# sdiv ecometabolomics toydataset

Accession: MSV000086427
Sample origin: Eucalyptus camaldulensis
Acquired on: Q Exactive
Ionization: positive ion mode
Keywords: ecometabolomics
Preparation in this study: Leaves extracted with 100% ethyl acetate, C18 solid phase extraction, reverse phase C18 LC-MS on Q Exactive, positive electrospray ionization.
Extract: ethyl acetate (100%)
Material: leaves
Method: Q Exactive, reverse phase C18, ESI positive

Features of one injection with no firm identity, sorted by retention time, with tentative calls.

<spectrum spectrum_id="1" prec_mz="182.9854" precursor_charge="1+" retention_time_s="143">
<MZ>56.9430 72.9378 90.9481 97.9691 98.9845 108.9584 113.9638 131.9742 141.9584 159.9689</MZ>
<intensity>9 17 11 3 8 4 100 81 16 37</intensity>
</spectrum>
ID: Reads as inorganic or metal-containing ion.

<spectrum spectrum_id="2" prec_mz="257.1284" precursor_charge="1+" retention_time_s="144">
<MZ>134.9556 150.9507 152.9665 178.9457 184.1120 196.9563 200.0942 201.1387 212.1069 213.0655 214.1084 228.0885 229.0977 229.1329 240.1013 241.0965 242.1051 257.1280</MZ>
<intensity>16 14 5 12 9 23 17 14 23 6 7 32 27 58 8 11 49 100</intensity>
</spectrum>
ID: Composition C15H17N2O2+; not identified further.

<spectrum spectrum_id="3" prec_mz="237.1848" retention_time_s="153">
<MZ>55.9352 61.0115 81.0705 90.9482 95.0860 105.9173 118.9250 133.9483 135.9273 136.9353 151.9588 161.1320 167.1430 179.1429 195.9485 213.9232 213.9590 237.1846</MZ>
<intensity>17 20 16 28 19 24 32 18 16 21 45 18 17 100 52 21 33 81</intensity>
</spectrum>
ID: C15H25O2+; most likely C15H24O2 as [M+H]+. No structure assigned.

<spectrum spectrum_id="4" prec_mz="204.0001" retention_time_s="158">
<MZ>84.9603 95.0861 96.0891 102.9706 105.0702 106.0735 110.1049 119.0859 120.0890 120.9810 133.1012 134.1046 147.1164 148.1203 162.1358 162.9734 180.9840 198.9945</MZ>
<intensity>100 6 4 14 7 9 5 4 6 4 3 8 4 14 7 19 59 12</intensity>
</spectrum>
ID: Reads as inorganic or metal-containing ion.

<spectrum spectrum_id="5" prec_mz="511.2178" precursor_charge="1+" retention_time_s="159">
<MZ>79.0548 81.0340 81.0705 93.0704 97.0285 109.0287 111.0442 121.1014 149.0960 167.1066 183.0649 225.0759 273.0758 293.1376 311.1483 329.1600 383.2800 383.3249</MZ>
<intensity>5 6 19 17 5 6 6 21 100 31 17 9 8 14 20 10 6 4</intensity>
<assignment>"C6H7+" "C5H5O+" "C6H9+" "C7H9+" "C5H5O2+" "C6H5O2+" "C6H7O2+" "C9H13+" "C10H13O+" "C10H15O2+" "C9H11O4+" "C11H13O5+" "C15H13O5+" "C16H21O5+" "C16H23O6+" "C16H25O7+ (loss of C9H10O4)" "" ""</assignment>
</spectrum>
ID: C25H35O11+; most likely C25H34O11 as [M+H]+. No structure assigned.

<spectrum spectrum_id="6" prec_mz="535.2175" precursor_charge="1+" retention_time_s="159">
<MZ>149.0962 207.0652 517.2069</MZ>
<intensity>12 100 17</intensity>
<assignment>"C10H13O+" "C11H11O4+" "C27H33O10+ (loss of H2O)"</assignment>
</spectrum>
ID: [M+H]+ of C27H34O11; a weak lead is Cc1cc(=O)c2c(O)cc(OC3OC(COC(=O)C4=CCC(C(C)(C)O)CC4)C(O)C(O)C3O)c(C)c2o1 or something close to it.
Ranked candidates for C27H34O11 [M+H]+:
  Cc1cc(=O)c2c(O)cc(OC3OC(COC(=O)C4=CCC(C(C)(C)O)CC4)C(O)C(O)C3O)c(C)c2o1, p=0.65
  other, p=0.35

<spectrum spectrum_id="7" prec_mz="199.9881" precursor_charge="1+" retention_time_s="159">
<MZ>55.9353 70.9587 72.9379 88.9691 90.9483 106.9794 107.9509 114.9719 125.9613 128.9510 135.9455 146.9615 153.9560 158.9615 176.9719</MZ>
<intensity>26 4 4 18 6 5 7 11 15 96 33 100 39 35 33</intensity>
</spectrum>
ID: Reads as inorganic or metal-containing ion.

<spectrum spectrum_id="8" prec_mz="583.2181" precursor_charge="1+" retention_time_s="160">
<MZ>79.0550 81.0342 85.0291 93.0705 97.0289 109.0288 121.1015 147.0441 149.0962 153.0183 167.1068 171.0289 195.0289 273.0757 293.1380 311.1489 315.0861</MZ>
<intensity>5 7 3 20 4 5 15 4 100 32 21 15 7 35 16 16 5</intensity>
<assignment>"C6H7+" "C5H5O+" "" "C7H9+" "" "C6H5O2+" "C9H13+" "" "C10H13O+" "C7H5O4+" "C10H15O2+" "C7H7O5+" "C9H7O5+" "C15H13O5+" "C16H21O5+" "C16H23O6+" "C17H15O6+"</assignment>
</spectrum>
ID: Best ion formula, uncertain: C31H35O11+. Another ion of the same compound would help confirm this.

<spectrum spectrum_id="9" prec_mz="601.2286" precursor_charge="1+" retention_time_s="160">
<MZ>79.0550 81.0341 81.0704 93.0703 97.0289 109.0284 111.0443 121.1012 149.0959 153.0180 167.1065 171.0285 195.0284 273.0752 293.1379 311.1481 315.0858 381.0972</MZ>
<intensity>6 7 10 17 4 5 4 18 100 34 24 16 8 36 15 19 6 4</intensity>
<assignment>"C6H7+" "C5H5O+" "C6H9+" "C7H9+" "C5H5O2+" "C6H5O2+" "" "C9H13+" "C10H13O+" "C7H5O4+" "C10H15O2+" "C7H7O5+" "C9H7O5+" "C15H13O5+" "C16H21O5+" "" "C17H15O6+" ""</assignment>
</spectrum>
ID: Best ion formula, uncertain: C31H37O12+.
Ranked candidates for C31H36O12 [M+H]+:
  Decipinin A, CCCC=CC=CC=CC(=O)OC1C2=CC(=O)C(C)(OC(C)=O)C(=O)C2=COC12OC(C)CCC2OC(=O)CCC(=O)O, p=0.15
  other, p=0.85

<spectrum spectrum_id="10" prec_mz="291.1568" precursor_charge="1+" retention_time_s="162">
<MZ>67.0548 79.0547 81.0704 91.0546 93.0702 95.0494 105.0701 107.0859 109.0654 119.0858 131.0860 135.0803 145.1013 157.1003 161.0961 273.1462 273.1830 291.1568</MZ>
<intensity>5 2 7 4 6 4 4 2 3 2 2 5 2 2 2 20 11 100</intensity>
<assignment>"C5H7+" "C6H7+" "C6H9+" "C7H7+" "C7H9+ (loss of C8H15NaO4)" "C6H7O+ (loss of C9H17NaO3)" "C8H9+ (loss of C7H15NaO4)" "C8H11+ (loss of C7H13NaO4)" "C7H9O+ (loss of C8H15NaO3)" "C9H11+ (loss of C6H13NaO4)" "C10H11+ (loss of C5H13NaO4)" "C9H11O+ (loss of C6H13NaO3)" "C11H13+ (loss of C4H11NaO4)" "" "C11H13O+ (loss of C4H11NaO3)" "C15H22NaO3+ (loss of H2O)" "" "C15H24NaO4+ (precursor)"</assignment>
</spectrum>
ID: Best ion formula, uncertain: C15H24NaO4+.

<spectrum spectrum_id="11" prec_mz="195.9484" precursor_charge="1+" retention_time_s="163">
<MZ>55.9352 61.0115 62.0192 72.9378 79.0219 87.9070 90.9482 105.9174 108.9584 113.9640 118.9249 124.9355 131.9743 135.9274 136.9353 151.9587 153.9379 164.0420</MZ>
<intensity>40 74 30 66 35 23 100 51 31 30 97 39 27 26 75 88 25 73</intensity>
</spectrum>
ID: Reads as inorganic or metal-containing ion.

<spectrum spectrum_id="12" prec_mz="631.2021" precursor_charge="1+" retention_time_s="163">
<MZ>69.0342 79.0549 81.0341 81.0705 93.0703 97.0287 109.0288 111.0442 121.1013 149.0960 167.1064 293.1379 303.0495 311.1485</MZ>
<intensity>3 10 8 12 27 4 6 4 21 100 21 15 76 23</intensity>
<assignment>"" "C6H7+" "C5H5O+" "C6H9+" "C7H9+" "C5H5O2+" "C6H5O2+" "" "C9H13+" "C10H13O+" "C10H15O2+" "C16H21O5+" "C15H11O7+" "C16H23O6+"</assignment>
</spectrum>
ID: [M+H]+ of C31H34O14; a weak lead is Cypellogin A, CC(C)(O)C1CC=C(C(=O)OCC2OC(Oc3c(-c4ccc(O)c(O)c4)oc4cc(O)cc(O)c4c3=O)C(O)C(O)C2O)CC1 or something close to it.
Ranked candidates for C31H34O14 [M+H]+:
  Cypellogin A, CC(C)(O)C1CC=C(C(=O)OCC2OC(Oc3c(-c4ccc(O)c(O)c4)oc4cc(O)cc(O)c4c3=O)C(O)C(O)C2O)CC1, p=0.27
  CC(C)(O)C1CC=C(C(=O)OCC2OC(Oc3ccc(-c4oc5cc(O)cc(O)c5c(=O)c4O)cc3O)C(O)C(O)C2O)CC1, p=0.10
  other, p=0.63

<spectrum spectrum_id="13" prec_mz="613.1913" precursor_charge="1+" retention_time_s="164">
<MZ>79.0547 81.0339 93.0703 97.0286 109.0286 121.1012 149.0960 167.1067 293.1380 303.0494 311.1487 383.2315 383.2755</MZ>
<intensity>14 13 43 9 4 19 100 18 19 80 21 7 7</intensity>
<assignment>"C6H7+" "C5H5O+" "C7H9+" "C5H5O2+" "" "C9H13+" "C10H13O+" "C10H15O2+" "C16H21O5+" "C15H11O7+" "C16H23O6+" "" ""</assignment>
</spectrum>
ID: Best ion formula, uncertain: C31H33O13+.
Ranked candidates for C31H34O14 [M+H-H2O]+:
  Cypellogin A, CC(C)(O)C1CC=C(C(=O)OCC2OC(Oc3c(-c4ccc(O)c(O)c4)oc4cc(O)cc(O)c4c3=O)C(O)C(O)C2O)CC1, p=0.22
  CC(C)(O)C1CC=C(C(=O)OCC2OC(Oc3ccc(-c4oc5cc(O)cc(O)c5c(=O)c4O)cc3O)C(O)C(O)C2O)CC1, p=0.11
  other, p=0.67

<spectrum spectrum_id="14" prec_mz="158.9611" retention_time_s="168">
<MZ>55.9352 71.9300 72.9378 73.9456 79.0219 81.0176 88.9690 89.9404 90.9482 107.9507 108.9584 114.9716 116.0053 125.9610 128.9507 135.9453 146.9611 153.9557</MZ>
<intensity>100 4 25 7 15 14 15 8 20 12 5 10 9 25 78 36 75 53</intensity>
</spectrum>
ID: Reads as inorganic or metal-containing ion.

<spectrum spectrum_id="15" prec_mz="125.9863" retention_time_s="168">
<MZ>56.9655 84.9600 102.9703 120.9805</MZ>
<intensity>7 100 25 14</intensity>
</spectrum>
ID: Reads as calcium adduct ion (CaC3H4NO2+).
